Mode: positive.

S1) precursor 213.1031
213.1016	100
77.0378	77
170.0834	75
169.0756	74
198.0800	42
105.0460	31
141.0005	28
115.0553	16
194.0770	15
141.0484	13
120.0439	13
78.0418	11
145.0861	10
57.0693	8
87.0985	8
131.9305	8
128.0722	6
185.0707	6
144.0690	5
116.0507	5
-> Tentatively Harmine, COc1ccc2c(c1)[nH]c1c(C)nccc12 (C13H12N2O, [M+H]+). Estimated probability 0.67. Observed at 12.5 min.
Ranked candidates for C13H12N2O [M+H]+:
- Harmine, COc1ccc2c(c1)[nH]c1c(C)nccc12 (67%)
- 6-Methoxyharman, COc1ccc2[nH]c3c(C)nccc3c2c1 (9%)
- 4-Methoxy-1-methyl-9h-pyrido[3,4-b]indole, COc1cnc(C)c2[nH]c3ccccc3c12 (3%)
- 7-methoxy-4-methyl-9H-pyrido[3,4-b]indole, COc1ccc2c(c1)[nH]c1cncc(C)c12 (3%)
- not listed (18%)
Annotated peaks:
- m/z 77.0378 C6H5+
- m/z 115.0553 C9H7+
- m/z 120.0439 C7H6NO+
- m/z 169.0756 C11H9N2+
- m/z 170.0834 C11H10N2+•
- m/z 185.0707 C11H9N2O+
- m/z 198.0800 C12H10N2O+•
- m/z 213.1016 C13H13N2O+ precursor

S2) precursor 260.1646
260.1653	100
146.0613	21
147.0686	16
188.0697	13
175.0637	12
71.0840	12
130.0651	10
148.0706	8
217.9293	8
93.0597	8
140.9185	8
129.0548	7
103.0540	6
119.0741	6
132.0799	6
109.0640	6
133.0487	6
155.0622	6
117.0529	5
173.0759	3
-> Composition C16H22NO2+; not identified further. Observed at 12.5 min.

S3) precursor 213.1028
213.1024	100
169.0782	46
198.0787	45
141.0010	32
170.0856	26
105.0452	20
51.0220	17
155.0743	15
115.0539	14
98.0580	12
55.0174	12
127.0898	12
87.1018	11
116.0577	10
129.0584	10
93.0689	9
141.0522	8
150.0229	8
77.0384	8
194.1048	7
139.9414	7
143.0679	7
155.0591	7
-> Likely formula C13H12N2O ([M+H]+, ion C13H13N2O+). Observed at 12.5 min.

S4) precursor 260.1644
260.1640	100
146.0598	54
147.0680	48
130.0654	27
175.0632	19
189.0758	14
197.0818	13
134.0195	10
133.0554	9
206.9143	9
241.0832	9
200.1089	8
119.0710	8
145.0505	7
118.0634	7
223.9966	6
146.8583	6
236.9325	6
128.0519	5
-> Tentatively 2-heptyl-3-hydroxy-4(1H)-Quinolone, CCCCCCCc1nc2ccccc2c(O)c1O (C16H21NO2, [M+H]+). This scan alone may not settle the call. Estimated probability 0.59. Observed at 12.5 min.
Ranked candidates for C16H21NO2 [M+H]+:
- 2-heptyl-3-hydroxy-4(1H)-Quinolone, CCCCCCCc1nc2ccccc2c(O)c1O (59%)
- not listed (41%)
Annotated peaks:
- m/z 130.0654 C9H8N+
- m/z 146.0598 C9H8NO+
- m/z 147.0680 C9H9NO+•
- m/z 175.0632 C10H9NO2+•
- m/z 260.1640 C16H22NO2+ precursor

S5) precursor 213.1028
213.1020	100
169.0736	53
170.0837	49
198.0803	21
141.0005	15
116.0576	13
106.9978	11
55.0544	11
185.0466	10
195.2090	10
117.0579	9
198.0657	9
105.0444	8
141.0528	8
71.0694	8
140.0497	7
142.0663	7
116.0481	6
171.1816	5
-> Likely formula C13H12N2O ([M+H]+, ion C13H13N2O+). Observed at 12.5 min.

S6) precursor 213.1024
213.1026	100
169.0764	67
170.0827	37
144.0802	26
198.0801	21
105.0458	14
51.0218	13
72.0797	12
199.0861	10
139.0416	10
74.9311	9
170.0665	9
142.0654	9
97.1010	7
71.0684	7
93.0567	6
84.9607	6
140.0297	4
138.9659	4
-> Tentatively Harmine, COc1ccc2c(c1)[nH]c1c(C)nccc12 or a related isomer (C13H12N2O, [M+H]+). Estimated probability 0.63. Observed at 12.5 min.
Ranked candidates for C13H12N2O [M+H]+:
- Harmine, COc1ccc2c(c1)[nH]c1c(C)nccc12 (43%)
- 6-Methoxyharman, COc1ccc2[nH]c3c(C)nccc3c2c1 (11%)
- 7-methoxy-1-methyl-2H-pyrido[3,4-b]indole, COc1ccc2c3cc[nH]c(C)c-3nc2c1 (6%)
- not listed (40%)
Annotated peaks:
- m/z 105.0458 C6H5N2+
- m/z 142.0654 C10H8N+
- m/z 144.0802 C10H10N+
- m/z 169.0764 C11H9N2+
- m/z 213.1026 C13H13N2O+ precursor

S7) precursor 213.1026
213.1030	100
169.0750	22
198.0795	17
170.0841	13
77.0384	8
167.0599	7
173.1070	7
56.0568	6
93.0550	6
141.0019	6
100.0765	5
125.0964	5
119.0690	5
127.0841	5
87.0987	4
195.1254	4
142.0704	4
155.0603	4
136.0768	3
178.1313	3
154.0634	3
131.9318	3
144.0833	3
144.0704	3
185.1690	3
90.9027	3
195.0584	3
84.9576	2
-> Composition C13H13N2O+; not identified further. Observed at 12.5 min.

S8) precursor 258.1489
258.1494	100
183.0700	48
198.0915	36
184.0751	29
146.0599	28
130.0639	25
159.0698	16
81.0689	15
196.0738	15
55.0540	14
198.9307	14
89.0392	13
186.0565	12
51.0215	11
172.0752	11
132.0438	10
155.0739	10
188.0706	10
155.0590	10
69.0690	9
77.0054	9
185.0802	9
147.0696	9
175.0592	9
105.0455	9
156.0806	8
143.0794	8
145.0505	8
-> Fragments with one fitting formula: 156.0806 C11H10N+, 89.0392 C7H5+, 55.0540 C4H7+. Observed at 12.6 min.

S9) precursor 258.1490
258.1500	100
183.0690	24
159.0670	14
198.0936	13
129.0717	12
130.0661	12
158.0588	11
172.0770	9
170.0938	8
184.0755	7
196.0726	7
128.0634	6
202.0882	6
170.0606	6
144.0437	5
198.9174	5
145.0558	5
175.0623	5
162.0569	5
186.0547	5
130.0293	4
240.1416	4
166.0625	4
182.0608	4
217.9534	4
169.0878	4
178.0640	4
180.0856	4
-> Composition C16H20NO2+; not identified further. Observed at 12.6 min.

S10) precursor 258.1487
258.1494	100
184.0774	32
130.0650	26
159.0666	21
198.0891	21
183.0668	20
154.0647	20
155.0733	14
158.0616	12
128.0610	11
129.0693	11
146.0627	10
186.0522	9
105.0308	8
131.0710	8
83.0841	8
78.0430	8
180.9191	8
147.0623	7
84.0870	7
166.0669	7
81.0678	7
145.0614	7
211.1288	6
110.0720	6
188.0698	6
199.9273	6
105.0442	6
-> Composition C16H20NO2+; not identified further. Observed at 12.6 min.

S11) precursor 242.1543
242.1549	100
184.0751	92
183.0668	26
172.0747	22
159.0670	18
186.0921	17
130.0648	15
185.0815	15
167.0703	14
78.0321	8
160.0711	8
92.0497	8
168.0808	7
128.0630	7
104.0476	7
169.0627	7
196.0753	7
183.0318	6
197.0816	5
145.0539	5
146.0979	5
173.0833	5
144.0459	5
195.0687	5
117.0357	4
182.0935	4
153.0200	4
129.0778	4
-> Neutral losses: C4H8 to 186.0921. Fragments with one fitting formula: 130.0648 C9H8N+, 92.0497 C6H6N+. Commonly read as 130.0648 (indole methylene), though other structures fit. Observed at 12.6 min.

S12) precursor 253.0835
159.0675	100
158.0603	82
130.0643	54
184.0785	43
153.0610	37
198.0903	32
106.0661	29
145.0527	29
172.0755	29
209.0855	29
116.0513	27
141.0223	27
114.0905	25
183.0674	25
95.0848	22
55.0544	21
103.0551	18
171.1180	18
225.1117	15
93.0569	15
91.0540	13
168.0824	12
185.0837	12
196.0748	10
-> Composition C14H14NaO3+; not identified further. Another ion of the same compound would help confirm this. Much of the strong signal is not assigned to this ion. Observed at 12.6 min.

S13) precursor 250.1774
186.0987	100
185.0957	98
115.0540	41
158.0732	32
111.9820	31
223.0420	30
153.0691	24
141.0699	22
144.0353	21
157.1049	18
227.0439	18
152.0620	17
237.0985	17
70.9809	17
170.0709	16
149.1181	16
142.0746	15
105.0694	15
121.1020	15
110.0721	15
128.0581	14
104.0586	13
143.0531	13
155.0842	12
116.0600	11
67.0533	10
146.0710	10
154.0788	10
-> Composition C13H25NNaO2+; not identified further. Another ion of the same compound would help confirm this. Much of the strong signal is not assigned to this ion. Observed at 12.6 min.

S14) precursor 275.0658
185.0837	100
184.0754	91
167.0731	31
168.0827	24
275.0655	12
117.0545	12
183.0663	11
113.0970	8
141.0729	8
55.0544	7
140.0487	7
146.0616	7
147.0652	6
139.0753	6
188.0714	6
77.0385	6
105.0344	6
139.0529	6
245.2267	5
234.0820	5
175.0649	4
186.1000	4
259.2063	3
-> Tentative formulas, best first: C13H11N2O5+ (score 0.73, explains 58%). Top candidate: [M+H]+ of C13H10N2O5. If C13H11N2O5+: fragments: 188.0714 C11H10NO2+, 184.0754 C12H10NO+, 105.0344 C7H5O+, 77.0385 C6H5+. Observed at 12.6 min.

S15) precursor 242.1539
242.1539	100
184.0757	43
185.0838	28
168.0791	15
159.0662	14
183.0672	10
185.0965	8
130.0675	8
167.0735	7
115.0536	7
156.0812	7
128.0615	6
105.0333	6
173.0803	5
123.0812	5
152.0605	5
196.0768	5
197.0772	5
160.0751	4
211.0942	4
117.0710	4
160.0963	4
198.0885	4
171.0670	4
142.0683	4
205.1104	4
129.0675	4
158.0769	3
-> Fragments with one fitting formula: 171.0670 C9H7N4+, 156.0812 C11H10N+. Observed at 12.6 min.

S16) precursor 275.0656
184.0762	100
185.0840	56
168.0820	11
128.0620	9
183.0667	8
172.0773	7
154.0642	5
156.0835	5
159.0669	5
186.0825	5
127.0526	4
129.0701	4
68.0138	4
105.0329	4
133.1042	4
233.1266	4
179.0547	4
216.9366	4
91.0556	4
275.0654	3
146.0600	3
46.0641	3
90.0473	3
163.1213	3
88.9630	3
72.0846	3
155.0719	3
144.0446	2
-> Tentative formulas, best first: C13H11N2O5+ (score 0.39, explains 42%). Observed at 12.6 min.

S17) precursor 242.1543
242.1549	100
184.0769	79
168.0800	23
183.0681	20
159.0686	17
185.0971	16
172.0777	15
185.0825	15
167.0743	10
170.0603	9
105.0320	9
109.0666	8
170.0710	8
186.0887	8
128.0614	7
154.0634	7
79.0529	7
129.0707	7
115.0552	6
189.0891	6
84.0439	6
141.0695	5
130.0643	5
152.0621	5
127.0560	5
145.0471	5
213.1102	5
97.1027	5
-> Fragments with one fitting formula: 170.0710 C10H8N3+, 141.0695 C11H9+, 84.0439 C4H6NO+. Observed at 12.6 min.

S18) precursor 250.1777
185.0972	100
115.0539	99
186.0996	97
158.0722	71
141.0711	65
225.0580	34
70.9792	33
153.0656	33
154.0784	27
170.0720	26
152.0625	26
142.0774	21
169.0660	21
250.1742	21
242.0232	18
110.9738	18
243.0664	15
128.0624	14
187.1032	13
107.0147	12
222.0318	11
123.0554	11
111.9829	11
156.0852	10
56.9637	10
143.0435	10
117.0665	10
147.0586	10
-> Composition C13H25NNaO2+; not identified further. Another ion of the same compound would help confirm this. Much of the strong signal is not assigned to this ion. Observed at 12.6 min.

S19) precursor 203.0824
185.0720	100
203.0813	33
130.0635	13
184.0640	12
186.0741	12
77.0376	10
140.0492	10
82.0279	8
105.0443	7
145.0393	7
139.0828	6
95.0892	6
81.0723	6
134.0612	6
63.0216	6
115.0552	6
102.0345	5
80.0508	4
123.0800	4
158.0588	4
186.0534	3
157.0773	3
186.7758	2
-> Likely Vasicinone, O=c1c2ccccc2nc2n1CCC2O (C11H10N2O2, [M+H]+). This scan alone may not settle the call. Estimated probability 0.80. Observed at 12.6 min.
Ranked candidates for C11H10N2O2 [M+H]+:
- Vasicinone, O=c1c2ccccc2nc2n1CCC2O (80%)
- not listed (20%)
Annotated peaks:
- m/z 82.0279 C4H4NO+
- m/z 102.0345 C7H4N+
- m/z 105.0443 C6H5N2+
- m/z 115.0552 C9H7+
- m/z 134.0612 C8H8NO+
- m/z 140.0492 C10H6N+
- m/z 145.0393 C8H5N2O+
- m/z 184.0640 C11H8N2O+•
- m/z 185.0720 C11H9N2O+
- m/z 203.0813 C11H11N2O2+ precursor

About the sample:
Source: Pseudomonas aeruginosa
Instrument: timsTOF Pro
Time: grown to OD600 about 2
Extract: methanol
Material: bacterial cell pellet
Medium: LB medium
Method: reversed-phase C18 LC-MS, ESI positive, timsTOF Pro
Strain: isolate MHH17704
Project: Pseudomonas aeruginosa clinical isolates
Keywords: Pseudomonas aeruginosa
